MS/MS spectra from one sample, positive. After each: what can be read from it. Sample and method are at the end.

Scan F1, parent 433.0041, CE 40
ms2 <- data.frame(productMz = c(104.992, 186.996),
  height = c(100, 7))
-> Probably not a sample metabolite as such: salt cluster ion, C10H15O10Na6+. Confidence 0.87. Elutes at 586 s.

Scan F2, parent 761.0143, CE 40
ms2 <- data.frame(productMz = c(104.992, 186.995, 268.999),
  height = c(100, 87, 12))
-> Probably not a sample metabolite as such: salt cluster ion, C18H27O18Na10+. Confidence 0.85. Elutes at 586 s.

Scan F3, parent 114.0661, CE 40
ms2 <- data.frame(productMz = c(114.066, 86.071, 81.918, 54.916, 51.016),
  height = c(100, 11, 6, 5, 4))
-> Mass differences fit CO to 86.071. C4H8N3O+; most likely C4H7N3O as [M+H]+. No structure assigned. Elutes at 589 s.

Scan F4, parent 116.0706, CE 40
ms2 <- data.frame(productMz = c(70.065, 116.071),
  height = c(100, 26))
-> Mass differences fit CH2O2 to 70.065. C5H10NO2+; most likely C5H9NO2 as [M+H]+. No structure assigned. Confidence 0.77. Elutes at 591 s.
Ranked candidates for C5H9NO2 [M+H]+: Proline, O=C(O)C1CCCN1 0.34 | none of these 0.66

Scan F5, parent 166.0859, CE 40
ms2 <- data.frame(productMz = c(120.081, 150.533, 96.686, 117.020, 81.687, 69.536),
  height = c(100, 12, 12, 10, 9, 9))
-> Mass differences fit CH2O2 to 120.081. C9H12NO2+; most likely C9H11NO2 as [M+H]+. No structure assigned. A better scan would help confirm this. Confidence 0.76. Elutes at 592 s.
Ranked candidates for C9H11NO2 [M+H]+: Phenylalanine, NC(Cc1ccccc1)C(=O)O 0.10 | none of these 0.90

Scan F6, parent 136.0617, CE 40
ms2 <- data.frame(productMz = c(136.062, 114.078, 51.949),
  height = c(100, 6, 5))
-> Best ion formula, uncertain: C5H6N5+. Possibly formed in the source. Elutes at 594 s.

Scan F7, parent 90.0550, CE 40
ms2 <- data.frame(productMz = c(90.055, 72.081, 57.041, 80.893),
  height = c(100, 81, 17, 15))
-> Ion formula C3H8NO2+; adduct and structure open. Possibly formed in the source. Elutes at 596 s.

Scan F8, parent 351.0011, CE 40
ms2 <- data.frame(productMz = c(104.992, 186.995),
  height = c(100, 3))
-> Probably not a sample metabolite as such: salt cluster ion, C8H12O8Na5+. Confidence 0.91. Elutes at 596 s.

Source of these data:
Species: Mus musculus
MS platform: Thermo Q Exactive Plus Orbitrap
Run details: treatment: untreated; material: bone marrow-derived macrophages; genotype: wild type
Data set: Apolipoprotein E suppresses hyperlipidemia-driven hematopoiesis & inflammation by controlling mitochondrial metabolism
